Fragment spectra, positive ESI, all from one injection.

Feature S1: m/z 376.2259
70.065 | 44% <C4H8N+>
72.081 | 30% <C4H10N+>
84.081 | 11% <C5H10N+>
86.096 | 100% <C5H12N+>
104.053 | 11%
116.071 | 14% <C5H10NO2+>
120.081 | 21% <C8H10N+>
169.134 | 8% <C9H17N2O+>
172.115 | 9%
183.149 | 13% <C10H19N2O+>
185.165 | 38% <C10H21N2O+>
213.160 | 14% <C11H21N2O2+>
217.137 | 26%
263.140 | 9% <C14H19N2O3+>
Identity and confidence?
C20H30N3O4+; most likely C20H29N3O4 as [M+H]+. No structure assigned. Observed at 154 s.

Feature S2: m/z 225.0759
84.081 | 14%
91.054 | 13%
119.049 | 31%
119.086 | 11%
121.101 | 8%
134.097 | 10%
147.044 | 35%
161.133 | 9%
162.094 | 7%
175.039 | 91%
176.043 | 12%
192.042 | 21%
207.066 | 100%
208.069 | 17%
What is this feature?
Neutral losses: H2O to 207.066. Small ions: 121.101 C9H13+, 119.086 C9H11+, 91.054 C7H7+. Observed at 155 s.

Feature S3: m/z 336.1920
70.065 | 10% <C4H8N+>
72.081 | 7% <C4H10N+>
84.081 | 9% <C5H10N+>
86.097 | 74% <C5H12N+>
87.100 | 4%
116.071 | 10% <C5H10NO2+>
120.081 | 56% <C8H10N+>
121.084 | 6%
143.118 | 100% <C7H15N2O+>
144.122 | 8%
166.086 | 36% <C9H12NO2+>
167.090 | 4%
171.113 | 20% <C8H15N2O2+>
177.102 | 7% <C10H13N2O+>
Identity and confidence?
[M+H]+ of C17H25N3O4; a weak lead is Gly-Leu-Phe, CC(C)CC(NC(=O)CN)C(=O)NC(Cc1ccccc1)C(=O)O or something close to it. Observed at 155 s.
Structure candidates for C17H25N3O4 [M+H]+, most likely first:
Gly-Leu-Phe, CC(C)CC(NC(=O)CN)C(=O)NC(Cc1ccccc1)C(=O)O, p=0.29
Gly-Phe-Leu, CC(C)CC(NC(=O)C(Cc1ccccc1)NC(=O)CN)C(=O)O, p=0.05
Gly-Phe-Ile, CCC(C)C(NC(=O)C(Cc1ccccc1)NC(=O)CN)C(=O)O, p=0.05
Gly-Ile-Phe, CCC(C)C(NC(=O)CN)C(=O)NC(Cc1ccccc1)C(=O)O, p=0.05
none of these, p=0.56

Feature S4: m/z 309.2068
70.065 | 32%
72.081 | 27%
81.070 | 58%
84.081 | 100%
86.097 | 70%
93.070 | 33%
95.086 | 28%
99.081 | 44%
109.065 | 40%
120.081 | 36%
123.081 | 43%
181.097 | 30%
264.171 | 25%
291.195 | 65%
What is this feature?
Neutral losses: H2O to 291.195. Small ions: 120.081 C8H10N+, 95.086 C7H11+, 93.070 C7H9+, 86.097 C5H12N+, 84.081 C5H10N+, 81.070 C6H9+, 72.081 C4H10N+, 70.065 C4H8N+. Commonly read as 120.081 (phenylalanine immonium), 86.097 (leucine or isoleucine immonium), 84.081 (lysine or pipecolate immonium), though other structures fit. Observed at 156 s.

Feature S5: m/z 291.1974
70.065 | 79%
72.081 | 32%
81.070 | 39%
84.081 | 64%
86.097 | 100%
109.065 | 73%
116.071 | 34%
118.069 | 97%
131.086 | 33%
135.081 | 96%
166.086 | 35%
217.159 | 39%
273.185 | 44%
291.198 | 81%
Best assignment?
Small ions: 131.086 C10H11+, 86.097 C5H12N+, 84.081 C5H10N+, 81.070 C6H9+, 72.081 C4H10N+, 70.065 C4H8N+. Commonly read as 86.097 (leucine or isoleucine immonium), 84.081 (lysine or pipecolate immonium), 70.065 (proline immonium), though other structures fit. Observed at 157 s.

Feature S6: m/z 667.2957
70.065 | 42% <C4H8N+>
72.081 | 33% <C4H10N+>
84.045 | 14% <C4H6NO+>
86.097 | 55% <C5H12N+>
120.081 | 23% <C8H10N+>
126.055 | 16% <C6H8NO2+>
136.076 | 18% <C8H10NO+>
140.071 | 36% <C7H10NO2+>
148.076 | 34% <C9H10NO+>
287.138 | 32% <C16H19N2O3+>
305.149 | 100% <C16H21N2O4+>
306.152 | 19%
327.134 | 19% <C18H19N2O4+>
482.229 | 32%
Which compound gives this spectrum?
Tentative composition C34H43N4O10+. Observed at 158 s.

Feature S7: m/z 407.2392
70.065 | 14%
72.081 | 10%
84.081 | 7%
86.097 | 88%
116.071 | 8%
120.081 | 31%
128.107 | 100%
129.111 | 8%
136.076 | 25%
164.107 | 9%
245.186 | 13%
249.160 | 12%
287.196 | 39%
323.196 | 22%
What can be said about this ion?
Neutral losses: C6H10O5 to 245.186. Small ions: 120.081 C8H10N+, 116.071 C5H10NO2+, 86.097 C5H12N+, 84.081 C5H10N+, 72.081 C4H10N+, 70.065 C4H8N+. Commonly read as 120.081 (phenylalanine immonium), 86.097 (leucine or isoleucine immonium), though other structures fit. Ranked ion formulas (unconfirmed): C18H35N2O8+ (score 0.14, explains 89%). Observed at 158 s.

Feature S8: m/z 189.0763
83.049 | 10% <C5H7O+>
85.029 | 100% <C4H5O2+>
86.032 | 5%
111.044 | 13% <C6H7O2+ (C2H6O3 lost)>
127.039 | 7% <C6H7O3+ (C2H6O2 lost)>
129.055 | 18% <C6H9O3+ (C2H4O2 lost)>
148.076 | 3%
162.055 | 4%
171.065 | 4%
189.077 | 3% <C8H13O5+ precursor>
Identity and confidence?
Tentative composition C8H13O5+. Observed at 158 s.
Structure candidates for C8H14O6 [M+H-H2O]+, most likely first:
2-O-acetyl-rhamnose, CC(=O)OC1C(O)OC(C)C(O)C1O, p=0.15
none of these, p=0.85

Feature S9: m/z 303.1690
70.065 | 5% <C4H8N+>
72.081 | 3%
81.070 | 3%
84.081 | 19% <C5H10N+>
86.097 | 10% <C5H12N+>
120.081 | 4% <C8H10N+>
123.044 | 3%
124.076 | 25% <C7H10NO+>
132.102 | 2%
138.092 | 4%
174.091 | 3%
180.102 | 100% <C10H14NO2+>
181.106 | 12%
257.168 | 3%
Identity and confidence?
Tentative composition C17H23N2O3+. Observed at 160 s.

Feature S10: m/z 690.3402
70.065 | 54% <C4H8N+>
72.081 | 7% <C4H10N+>
84.081 | 11% <C5H10N+>
86.097 | 29% <C5H12N+>
87.055 | 5% <C3H7N2O+>
102.055 | 4% <C4H8NO2+>
116.071 | 15% <C5H10NO2+>
120.081 | 16% <C8H10N+>
129.102 | 6% <C6H13N2O+>
213.124 | 100% <C10H17N2O3+>
214.127 | 10%
301.121 | 4%
311.106 | 4%
329.116 | 6%
What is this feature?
Tentative composition C30H52N5O11S+. This scan alone may not settle the call. Observed at 160 s.

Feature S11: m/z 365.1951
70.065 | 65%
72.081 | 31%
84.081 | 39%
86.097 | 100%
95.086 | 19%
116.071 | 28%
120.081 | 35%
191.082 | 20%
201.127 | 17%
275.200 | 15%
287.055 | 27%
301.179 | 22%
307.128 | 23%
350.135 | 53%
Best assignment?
Neutral losses: CH2O2 + H2O to 301.179. Small ions: 120.081 C8H10N+, 116.071 C5H10NO2+, 95.086 C7H11+, 86.097 C5H12N+, 84.081 C5H10N+, 72.081 C4H10N+, 70.065 C4H8N+. Commonly read as 120.081 (phenylalanine immonium), 86.097 (leucine or isoleucine immonium), 84.081 (lysine or pipecolate immonium), though other structures fit. Observed at 161 s.

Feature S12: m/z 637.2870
140.071 | 46% <C7H10NO2+>
148.076 | 26% <C9H10NO+>
164.071 | 69% <C9H10NO2+>
166.086 | 99% <C9H12NO2+>
287.138 | 21% <C16H19N2O3+>
307.164 | 23%
311.138 | 100%
312.143 | 41%
313.153 | 38%
337.118 | 29%
339.133 | 24%
385.139 | 19%
452.218 | 95%
453.222 | 30%
Annotation?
Tentative composition C33H41N4O9+. Observed at 161 s.

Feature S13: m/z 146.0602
84.081 | 12%
91.054 | 4% <C7H7+ (C2HNO lost)>
100.112 | 2%
118.065 | 100% <C8H8N+ (CO lost)>
119.069 | 10%
123.965 | 6%
130.087 | 6%
146.060 | 42% <C9H8NO+ precursor>
What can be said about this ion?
Tentative composition C9H8NO+. This scan alone may not settle the call. Observed at 161 s.

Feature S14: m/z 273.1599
70.065 | 21% <C4H8N+>
84.081 | 32% <C5H10N+>
86.097 | 23% <C5H12N+>
95.086 | 16% <C7H11+>
102.055 | 28% <C4H8NO2+>
116.071 | 55% <C5H10NO2+>
168.081 | 39% <C12H10N+>
183.066 | 16%
196.113 | 36% <C14H14N+ (C2H7NO2 lost)>
200.144 | 22% <C14H18N+ (C2H3NO2 lost)>
210.128 | 17% <C15H16N+ (CH5NO2 lost)>
214.180 | 70%
256.133 | 100% <C16H18NO2+ (NH3 lost)>
257.136 | 22%
Which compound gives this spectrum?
Tentative composition C16H21N2O2+. This spectrum alone may not be enough to confirm it. Observed at 163 s.

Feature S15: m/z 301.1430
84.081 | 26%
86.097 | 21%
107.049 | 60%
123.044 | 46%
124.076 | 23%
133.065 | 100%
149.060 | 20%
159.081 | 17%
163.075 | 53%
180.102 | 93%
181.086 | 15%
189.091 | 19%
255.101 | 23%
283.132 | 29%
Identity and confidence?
Neutral losses: H2O to 283.132, C2H6O to 255.101. Small ions: 86.097 C5H12N+, 84.081 C5H10N+. Commonly read as 86.097 (leucine or isoleucine immonium), 84.081 (lysine or pipecolate immonium), though other structures fit. Observed at 163 s.

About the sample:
Source: Mus musculus
Acquired on: Q-Exactive
Preparation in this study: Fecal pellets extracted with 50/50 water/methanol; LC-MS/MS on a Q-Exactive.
Extract: 50/50 water/methanol
Genotype: LDLR knockout
Dose: 8 weeks
Medium: high-fat diet
Cage: 2
Treatment: intermittent hypoxia (IHH)
Setting: In chamber
Latitude and longitude as deposited: 32.84 N, 117.26 W
Material: feces
Time: collection 1
Title: Mouse Fecal Metabolites
